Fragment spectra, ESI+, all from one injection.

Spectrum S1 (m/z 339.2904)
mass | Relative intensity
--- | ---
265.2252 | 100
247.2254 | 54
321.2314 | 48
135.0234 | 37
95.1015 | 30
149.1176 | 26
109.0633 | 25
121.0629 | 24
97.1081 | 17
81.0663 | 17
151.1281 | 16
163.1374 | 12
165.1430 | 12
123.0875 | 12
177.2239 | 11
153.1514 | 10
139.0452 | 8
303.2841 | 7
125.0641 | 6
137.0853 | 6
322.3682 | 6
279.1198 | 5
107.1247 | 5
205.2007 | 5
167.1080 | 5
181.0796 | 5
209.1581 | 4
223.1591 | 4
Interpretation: Ion formula probably C21H39O3+. This scan alone may not settle the call. Some main peaks are unassigned, so the spectrum may be mixed. Retention 15.8 min.

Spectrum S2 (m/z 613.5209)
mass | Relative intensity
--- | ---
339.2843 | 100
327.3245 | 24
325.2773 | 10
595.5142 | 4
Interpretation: Ion formula C40H69O4+; adduct and structure open. This scan alone may not settle the call. Some main peaks are unassigned, so the spectrum may be mixed. Retention 15.8 min.

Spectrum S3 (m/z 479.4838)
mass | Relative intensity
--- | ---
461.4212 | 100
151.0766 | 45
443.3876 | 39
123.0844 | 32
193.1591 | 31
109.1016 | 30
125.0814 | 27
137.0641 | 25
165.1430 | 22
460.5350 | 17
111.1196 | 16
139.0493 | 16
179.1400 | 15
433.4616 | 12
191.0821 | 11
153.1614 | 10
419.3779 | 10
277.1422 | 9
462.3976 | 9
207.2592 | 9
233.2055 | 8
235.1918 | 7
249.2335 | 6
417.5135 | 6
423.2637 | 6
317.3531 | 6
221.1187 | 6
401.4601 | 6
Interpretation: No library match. Formula: undetermined. Small ions: 151.0766 C9H11O2+, 109.1016 C8H13+. Retention 15.8 min.

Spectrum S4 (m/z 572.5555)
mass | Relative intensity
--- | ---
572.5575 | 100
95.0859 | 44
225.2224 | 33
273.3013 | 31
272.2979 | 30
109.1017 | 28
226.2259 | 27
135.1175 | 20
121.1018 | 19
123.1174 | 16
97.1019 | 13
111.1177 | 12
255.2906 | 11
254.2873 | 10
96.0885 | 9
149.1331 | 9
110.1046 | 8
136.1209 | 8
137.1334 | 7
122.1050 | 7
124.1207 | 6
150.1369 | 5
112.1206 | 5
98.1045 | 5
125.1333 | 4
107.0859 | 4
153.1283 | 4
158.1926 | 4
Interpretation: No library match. Formula: undetermined. Small ions: 153.1283 C10H17O+, 149.1331 C11H17+, 137.1334 C10H17+, 135.1175 C10H15+, 125.1333 C9H17+, 123.1174 C9H15+, 121.1018 C9H13+, 111.1177 C8H15+, 109.1017 C8H13+, 107.0859 C8H11+, 97.1019 C7H13+, 95.0859 C7H11+. Retention 15.9 min.

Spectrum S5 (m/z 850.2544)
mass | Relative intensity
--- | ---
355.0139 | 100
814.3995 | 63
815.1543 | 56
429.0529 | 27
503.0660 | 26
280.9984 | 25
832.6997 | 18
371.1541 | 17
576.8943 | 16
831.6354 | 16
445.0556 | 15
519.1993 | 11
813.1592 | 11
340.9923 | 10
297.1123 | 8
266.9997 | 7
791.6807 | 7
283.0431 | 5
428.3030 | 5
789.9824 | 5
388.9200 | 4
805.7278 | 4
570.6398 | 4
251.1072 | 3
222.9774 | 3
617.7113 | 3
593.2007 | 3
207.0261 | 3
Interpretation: Likely siloxane background ion. This scan alone may not settle the call. (p = 0.93). Retention 15.9 min.

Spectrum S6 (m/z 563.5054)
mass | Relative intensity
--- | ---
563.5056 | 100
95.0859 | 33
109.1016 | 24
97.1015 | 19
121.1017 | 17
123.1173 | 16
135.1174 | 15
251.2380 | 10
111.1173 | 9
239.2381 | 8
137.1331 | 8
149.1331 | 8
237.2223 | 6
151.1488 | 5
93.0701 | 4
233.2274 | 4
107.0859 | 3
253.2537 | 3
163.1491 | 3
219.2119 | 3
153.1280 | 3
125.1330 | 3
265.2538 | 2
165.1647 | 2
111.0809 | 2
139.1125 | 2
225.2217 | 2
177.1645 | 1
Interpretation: Ion formula probably C36H67O4+. Retention 16.0 min.
Peaks: 93.0701 C7H9+; 95.0859 C7H11+; 97.1015 C7H13+; 107.0859 C8H11+; 109.1016 C8H13+; 111.0809 C7H11O+; 111.1173 C8H15+; 121.1017 C9H13+; 123.1173 C9H15+; 125.1330 C9H17+; 135.1174 C10H15+; 137.1331 C10H17+; 139.1125 C9H15O+; 149.1331 C11H17+; 151.1488 C11H19+; 153.1280 C10H17O+; 163.1491 C12H19+; 165.1647 C12H21+; 177.1645 C13H21+; 219.2119 C16H27+; 225.2217 C15H29O+; 233.2274 C17H29+; 237.2223 C16H29O+; 239.2381 C16H31O+; 251.2380 C17H31O+; 253.2537 C17H33O+; 265.2538 C18H33O+; 563.5056 C36H67O4+ precursor

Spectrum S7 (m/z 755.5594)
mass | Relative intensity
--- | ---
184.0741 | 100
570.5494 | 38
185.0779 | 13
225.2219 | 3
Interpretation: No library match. Tentative formulas, best first: C45H75N2O7+ (score 0.23, explains 92%). Retention 16.0 min.

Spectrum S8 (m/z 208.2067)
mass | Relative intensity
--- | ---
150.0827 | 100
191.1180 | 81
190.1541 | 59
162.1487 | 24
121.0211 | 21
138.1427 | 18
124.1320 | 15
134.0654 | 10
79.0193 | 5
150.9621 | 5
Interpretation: Ion formula probably C14H26N+. Some main peaks are unassigned, so the spectrum may be mixed. Retention 16.1 min.

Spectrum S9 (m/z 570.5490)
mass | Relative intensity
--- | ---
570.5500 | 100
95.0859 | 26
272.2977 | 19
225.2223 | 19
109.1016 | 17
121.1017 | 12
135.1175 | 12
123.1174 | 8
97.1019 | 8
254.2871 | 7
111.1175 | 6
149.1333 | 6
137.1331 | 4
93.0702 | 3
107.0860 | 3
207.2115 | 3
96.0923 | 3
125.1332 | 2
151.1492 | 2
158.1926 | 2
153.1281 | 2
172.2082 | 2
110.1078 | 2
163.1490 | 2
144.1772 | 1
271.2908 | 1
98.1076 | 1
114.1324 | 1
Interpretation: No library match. Formula: undetermined. Small ions: 163.1490 C12H19+, 153.1281 C10H17O+, 151.1492 C11H19+, 149.1333 C11H17+, 137.1331 C10H17+, 135.1175 C10H15+, 125.1332 C9H17+, 123.1174 C9H15+, 121.1017 C9H13+, 111.1175 C8H15+, 109.1016 C8H13+, 107.0860 C8H11+, 97.1019 C7H13+, 95.0859 C7H11+, 93.0702 C7H9+. Retention 16.1 min.

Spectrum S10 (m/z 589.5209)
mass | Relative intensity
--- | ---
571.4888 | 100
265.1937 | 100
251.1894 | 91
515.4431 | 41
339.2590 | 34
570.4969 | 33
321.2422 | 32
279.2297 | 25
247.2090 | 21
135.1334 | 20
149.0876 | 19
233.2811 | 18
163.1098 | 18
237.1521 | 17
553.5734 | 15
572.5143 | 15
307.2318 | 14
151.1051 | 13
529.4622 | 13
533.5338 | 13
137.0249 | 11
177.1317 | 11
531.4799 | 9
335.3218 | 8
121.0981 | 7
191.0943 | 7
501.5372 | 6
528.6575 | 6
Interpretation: Ion formula C38H69O4+; adduct and structure open. This scan alone may not settle the call. Some main peaks are unassigned, so the spectrum may be mixed. Retention 16.1 min.

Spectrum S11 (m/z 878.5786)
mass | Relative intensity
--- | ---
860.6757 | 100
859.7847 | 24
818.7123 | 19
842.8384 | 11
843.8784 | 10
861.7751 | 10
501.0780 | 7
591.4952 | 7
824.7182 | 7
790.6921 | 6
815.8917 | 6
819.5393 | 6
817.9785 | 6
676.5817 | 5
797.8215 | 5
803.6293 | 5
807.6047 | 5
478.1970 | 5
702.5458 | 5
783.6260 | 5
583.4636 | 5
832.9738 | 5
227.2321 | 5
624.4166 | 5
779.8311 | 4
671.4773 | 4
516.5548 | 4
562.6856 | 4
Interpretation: Ion formula probably C45H85NO13P+. Some main peaks are unassigned, so the spectrum may be mixed. Retention 16.1 min.

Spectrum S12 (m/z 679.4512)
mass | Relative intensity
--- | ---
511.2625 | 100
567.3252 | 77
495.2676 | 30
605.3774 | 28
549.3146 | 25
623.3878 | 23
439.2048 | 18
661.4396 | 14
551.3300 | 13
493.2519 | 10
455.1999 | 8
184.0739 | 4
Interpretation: Ion C42H64O5P+, likely [M+H]+ of C42H63O5P; structure open. This scan alone may not settle the call. (p = 0.79). Retention 16.1 min.
Peaks: 439.2048 C26H32O4P+; 455.1999 C26H32O5P+; 493.2519 C30H38O4P+; 495.2676 C30H40O4P+; 511.2625 C30H40O5P+; 549.3146 C34H46O4P+; 551.3300 C34H48O4P+; 567.3252 C34H48O5P+; 605.3774 C38H54O4P+ loss of C4H10O; 623.3878 C38H56O5P+ loss of C4H8; 661.4396 C42H62O4P+ loss of H2O
Structure candidates for C42H63O5P [M+H]+, most likely first: CC(C)(C)c1ccc(OP(=O)(Oc2ccc(C(C)(C)C)cc2C(C)(C)C)Oc2ccc(C(C)(C)CO)cc2C(C)(C)C)c(C(C)(C)C)c1 (in silico) 11%; something else 89%

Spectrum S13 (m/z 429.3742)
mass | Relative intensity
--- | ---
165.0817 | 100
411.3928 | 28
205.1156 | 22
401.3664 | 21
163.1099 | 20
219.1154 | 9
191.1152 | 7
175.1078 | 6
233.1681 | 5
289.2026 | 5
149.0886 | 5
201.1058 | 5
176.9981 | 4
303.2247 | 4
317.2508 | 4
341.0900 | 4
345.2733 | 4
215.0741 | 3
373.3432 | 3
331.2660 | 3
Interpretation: Ion formula C29H49O2+; adduct and structure open. This scan alone may not settle the call. Some main peaks are unassigned, so the spectrum may be mixed. Retention 16.2 min.

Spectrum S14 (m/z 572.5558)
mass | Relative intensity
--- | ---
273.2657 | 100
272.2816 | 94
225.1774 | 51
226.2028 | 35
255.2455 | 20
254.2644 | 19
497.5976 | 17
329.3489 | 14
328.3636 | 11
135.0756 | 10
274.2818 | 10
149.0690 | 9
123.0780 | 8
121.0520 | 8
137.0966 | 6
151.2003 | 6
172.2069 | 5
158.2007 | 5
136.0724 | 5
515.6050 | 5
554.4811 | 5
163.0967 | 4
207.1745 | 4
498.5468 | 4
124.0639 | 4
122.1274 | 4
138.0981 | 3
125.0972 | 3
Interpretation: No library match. Formula: undetermined. Small ions: 172.2069 C11H26N+, 137.0966 C9H13O+. Retention 16.2 min.

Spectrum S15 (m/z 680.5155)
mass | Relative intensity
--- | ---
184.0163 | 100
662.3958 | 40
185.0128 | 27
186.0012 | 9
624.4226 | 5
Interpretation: Ion formula probably C36H73NO8P+. The selected precursor is its M+2 isotope peak. (p = 0.50). Retention 16.3 min.

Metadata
Species: Homo sapiens
Mass spectrometer: LTQ Orbitrap Velos
Treatment: mock infection
Time: 24 h
Strain: HEK293T-ACE2
Material: cells
Dataset: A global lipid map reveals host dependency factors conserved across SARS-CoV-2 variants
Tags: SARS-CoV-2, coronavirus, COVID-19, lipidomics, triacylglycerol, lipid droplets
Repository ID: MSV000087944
